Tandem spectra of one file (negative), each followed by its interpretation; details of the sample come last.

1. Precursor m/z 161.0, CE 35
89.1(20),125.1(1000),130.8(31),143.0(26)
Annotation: Tentative composition C6H3Cl2O-. A better scan would help confirm this. Eluted at 38.4 min.

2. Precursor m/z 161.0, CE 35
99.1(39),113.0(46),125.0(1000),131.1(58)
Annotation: Tentative composition C6H3Cl2O-. A better scan would help confirm this. Eluted at 38.4 min.

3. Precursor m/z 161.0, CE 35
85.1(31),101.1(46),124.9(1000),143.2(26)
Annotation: Tentative composition C6H3Cl2O-. A better scan would help confirm this. Eluted at 38.4 min.

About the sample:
Listed for the study as a whole: Jatropha curcas, blank sample
Mass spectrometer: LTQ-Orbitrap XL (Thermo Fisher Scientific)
Sample metadata: isolate: KDRI2022_SE15_JC0001; tissue: fruit; dev stage: stage 1 (female flower-buds); organism: Jatropha curcas
Data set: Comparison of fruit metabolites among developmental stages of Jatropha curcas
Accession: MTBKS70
